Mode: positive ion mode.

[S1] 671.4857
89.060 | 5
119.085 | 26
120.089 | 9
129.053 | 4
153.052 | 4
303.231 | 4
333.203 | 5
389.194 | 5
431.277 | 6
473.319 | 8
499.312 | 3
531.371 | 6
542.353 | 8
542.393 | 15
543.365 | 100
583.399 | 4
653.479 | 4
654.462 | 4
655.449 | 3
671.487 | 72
Low-mass fragments fit 119.085 C9H11+. Ranked ion formulas (unconfirmed): C36H67N2O9+, score 0.30. Retention 6.7 min.

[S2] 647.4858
60.044 | 2
186.222 | 7
221.113 | 3 "C11H18NaO3+"
235.133 | 5 "C14H19O3+"
249.035 | 5
313.273 | 2 "C19H37O3+"
314.272 | 3
335.218 | 35 "C18H32NaO4+"
335.337 | 2
335.856 | 2
374.086 | 2
391.246 | 28 "C21H36NaO5+"
392.248 | 4
437.234 | 1
505.080 | 2
507.369 | 9 "C30H51O6+"
507.413 | 1
533.380 | 8 "C30H54NaO6+"
533.433 | 1
533.965 | 3
548.075 | 3
556.618 | 1
643.971 | 1
647.486 | 100 "C37H68NaO7+ (precursor)"
Ion C37H68NaO7+, likely [M+Na]+ of C37H68O7; structure open. This scan alone may not settle the call. Confidence 0.75. Retention 6.7 min.

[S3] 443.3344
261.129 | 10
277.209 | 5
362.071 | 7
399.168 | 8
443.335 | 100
Tentative composition C23H48NaO6+. This scan alone may not settle the call. Retention 6.6 min.

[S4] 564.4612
60.044 | 100 "C2H6NO+"
60.083 | 4
101.070 | 9
102.091 | 58 "C5H12NO+"
Tentative composition C32H63NNaO5+. This ion alone may not settle the call. Confidence 0.75. Retention 6.3 min.

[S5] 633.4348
57.069 | 3
69.070 | 4 "C5H9+"
71.086 | 4 "C5H11+"
81.069 | 3 "C6H9+"
83.085 | 8 "C6H11+"
85.100 | 4 "C6H13+"
95.084 | 4 "C7H11+"
97.064 | 4 "C6H9O+"
97.101 | 3
109.101 | 6 "C8H13+"
111.080 | 3
115.074 | 3
123.116 | 4 "C9H15+"
133.101 | 3
135.116 | 5 "C10H15+"
139.111 | 4 "C9H15O+"
153.126 | 3 "C10H17O+"
205.195 | 8 "C15H25+"
215.180 | 4 "C16H23+"
223.205 | 8 "C15H27O+"
251.201 | 3 "C16H27O2+"
269.211 | 15 "C16H29O3+"
270.214 | 3
309.204 | 75
325.238 | 67 "C19H33O4+"
326.244 | 3
347.219 | 10 "C19H32NaO4+"
633.435 | 100 "C35H62NaO8+ (precursor)"
Tentative composition C35H62NaO8+. This ion alone may not settle the call. Confidence 0.59. Retention 6.6 min.

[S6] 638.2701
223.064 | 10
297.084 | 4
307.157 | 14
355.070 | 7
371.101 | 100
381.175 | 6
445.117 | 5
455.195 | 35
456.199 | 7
Likely siloxane background ion. This scan alone may not settle the call. Confidence 0.93. Retention 6.7 min.

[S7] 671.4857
120.087 | 3
153.053 | 2
209.114 | 4 "C10H18NaO3+"
223.132 | 2
282.142 | 3
335.222 | 5 "C20H31O4+"
343.229 | 2
391.244 | 4 "C21H36NaO5+"
418.269 | 20
431.276 | 3
487.338 | 5
489.281 | 3
501.359 | 4 "C31H49O5+"
502.362 | 14
519.369 | 4 "C31H51O6+"
531.363 | 8 "C30H52NaO6+"
541.384 | 11 "C32H54NaO5+"
542.395 | 43 "C32H55NaO5+•"
543.367 | 3
544.378 | 2
553.385 | 4 "C33H54NaO5+"
559.395 | 11
571.396 | 5 "C33H56NaO6+"
583.397 | 75 "C34H56NaO6+"
584.400 | 6
653.475 | 41 "C39H66NaO6+"
654.482 | 14 "C39H67NaO6+•"
671.486 | 100 "C39H68NaO7+ (precursor)"
Tentative composition C39H68NaO7+. Confidence 0.58. Retention 6.6 min.

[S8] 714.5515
60.045 | 8 "C2H6NO+"
69.033 | 5 "C4H5O+"
73.047 | 15
94.065 | 11 "C6H8N+"
95.085 | 5 "C7H11+"
101.078 | 7
107.085 | 5 "C8H11+"
109.101 | 6 "C8H13+"
111.117 | 9 "C8H15+"
119.084 | 6
121.101 | 13 "C9H13+"
123.115 | 6
135.110 | 4
157.140 | 4
207.031 | 4
223.064 | 8
233.229 | 8
245.226 | 7 "C18H29+"
250.253 | 16 "C17H32N+"
253.020 | 12
262.253 | 100 "C18H32N+"
266.998 | 10
280.264 | 15 "C18H34NO+"
281.051 | 10
309.081 | 6
355.070 | 11
383.101 | 5
384.098 | 4
Likely the lipid HexCer 34:2;O3 (C40H75NO9, [M+H]+). Confidence 0.74. Retention 6.2 min.

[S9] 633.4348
57.069 | 19 "C4H9+"
71.084 | 20 "C5H11+"
81.070 | 33 "C6H9+"
83.083 | 26
107.086 | 15 "C8H11+"
127.110 | 23
135.113 | 5
162.096 | 15
204.843 | 23
205.196 | 57 "C15H25+"
205.262 | 5
206.039 | 5
223.202 | 29 "C13H28NaO+"
223.742 | 7
269.210 | 4
291.157 | 15
309.203 | 100
309.288 | 4
325.241 | 67
327.292 | 14
435.218 | 45
435.284 | 5
459.267 | 45
459.309 | 7 "C26H44NaO5+"
476.821 | 5
521.813 | 10
Tentative composition C35H62NaO8+. This ion alone may not settle the call. Confidence 0.60. Retention 6.6 min.

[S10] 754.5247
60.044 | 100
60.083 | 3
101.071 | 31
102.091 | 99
Low-mass fragments fit 101.071 C4H9N2O+, 60.044 C2H6NO+. Retention 6.7 min.

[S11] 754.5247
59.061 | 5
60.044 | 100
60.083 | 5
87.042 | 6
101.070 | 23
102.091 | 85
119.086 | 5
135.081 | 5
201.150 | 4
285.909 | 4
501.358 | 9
Low-mass fragments fit 101.070 C4H9N2O+, 60.044 C2H6NO+, 59.061 C2H7N2+. Retention 6.6 min.

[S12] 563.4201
59.059 | 58 "C2H7N2+"
60.044 | 100 "C2H6NO+"
60.081 | 3
101.071 | 44 "C4H9N2O+"
102.092 | 6 "C5H12NO+"
229.156 | 4 "C14H22NaO+"
335.206 | 3
563.420 | 66 "C34H56N2NaO3+ (precursor)"
Ion C34H56N2NaO3+, likely [M+Na]+ of C34H56N2O3; structure open. This ion alone may not settle the call. Confidence 0.76. Retention 6.3 min.

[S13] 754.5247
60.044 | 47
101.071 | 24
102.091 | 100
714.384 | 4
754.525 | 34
Low-mass fragments fit 101.071 C4H9N2O+, 60.044 C2H6NO+. Retention 6.6 min.

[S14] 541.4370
159.091 | 55 "C10H11N2+"
160.076 | 16 "C10H10NO+"
177.102 | 20 "C10H13N2O+"
523.427 | 100 "C34H55N2O2+"
524.430 | 4
541.438 | 19 "C34H57N2O3+ (precursor)"
Ion C34H57N2O3+, likely [M+H]+ of C34H56N2O3; structure open. This scan alone may not settle the call. Confidence 0.82. Retention 6.3 min.

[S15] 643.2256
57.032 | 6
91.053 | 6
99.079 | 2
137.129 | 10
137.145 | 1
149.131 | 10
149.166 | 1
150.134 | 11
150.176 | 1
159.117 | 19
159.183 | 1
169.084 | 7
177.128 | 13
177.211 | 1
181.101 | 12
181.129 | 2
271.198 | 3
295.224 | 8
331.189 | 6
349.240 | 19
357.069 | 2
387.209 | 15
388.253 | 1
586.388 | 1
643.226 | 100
Low-mass fragments fit 159.117 C12H15+, 57.032 C3H5O+. Ranked ion formulas (unconfirmed): C33H36N2NaO10+, score 0.08. Retention 6.7 min.

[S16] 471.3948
60.043 | 2 "C2H6NO+"
97.099 | 1
110.077 | 1
115.054 | 1 "C9H7+"
132.080 | 1 "C9H10N+"
158.061 | 1 "C10H8NO+"
159.063 | 2
159.092 | 13 "C10H11N2+"
159.186 | 1 "C9H23N2+"
160.075 | 9 "C10H10NO+"
177.102 | 12 "C10H13N2O+"
177.138 | 1 "C11H17N2+"
177.883 | 1
178.109 | 1
453.385 | 13 "C30H49N2O+"
453.710 | 1
453.805 | 1
454.385 | 1
456.202 | 1
468.891 | 1
471.396 | 100 "C30H51N2O2+ (precursor)"
Likely N-arachinoyl-5-hydroxytryptamide, CCCCCCCCCCCCCCCCCCCC(=O)NCCc1c[nH]c2ccc(O)cc12 or a close isomer (C30H50N2O2, [M+H]+). Likely class: Indoles and derivatives. Confidence 0.81. Retention 6.6 min.
Structure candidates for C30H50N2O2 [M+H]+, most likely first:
N-arachinoyl-5-hydroxytryptamide, CCCCCCCCCCCCCCCCCCCC(=O)NCCc1c[nH]c2ccc(O)cc12 0.25
other 0.75

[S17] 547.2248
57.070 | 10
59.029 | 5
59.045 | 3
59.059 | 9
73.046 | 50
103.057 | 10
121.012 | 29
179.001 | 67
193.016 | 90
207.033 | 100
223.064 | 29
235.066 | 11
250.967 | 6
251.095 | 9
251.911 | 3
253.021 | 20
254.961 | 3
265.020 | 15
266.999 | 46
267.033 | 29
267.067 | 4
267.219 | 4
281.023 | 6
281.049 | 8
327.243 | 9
Likely siloxane background ion. Confidence 0.95. Retention 6.2 min.

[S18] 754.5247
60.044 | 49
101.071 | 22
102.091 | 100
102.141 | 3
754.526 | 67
Low-mass fragments fit 101.071 C4H9N2O+, 60.044 C2H6NO+. Retention 6.7 min.

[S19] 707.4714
269.212 | 2
325.238 | 11 "C19H33O4+"
383.241 | 66
384.246 | 3
707.473 | 100 "C38H68NaO10+ (precursor)"
Tentative composition C38H68NaO10+. This ion alone may not settle the call. Confidence 0.71. Retention 6.2 min.

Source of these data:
Organism or sample type: Thapsia garganica
Preparation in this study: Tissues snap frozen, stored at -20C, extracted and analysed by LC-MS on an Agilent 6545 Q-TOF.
Dataset: Thapsia Chemical Defense
Tags: Thapsia, Chemical defense, Thapsigargin, Nortrilobolide
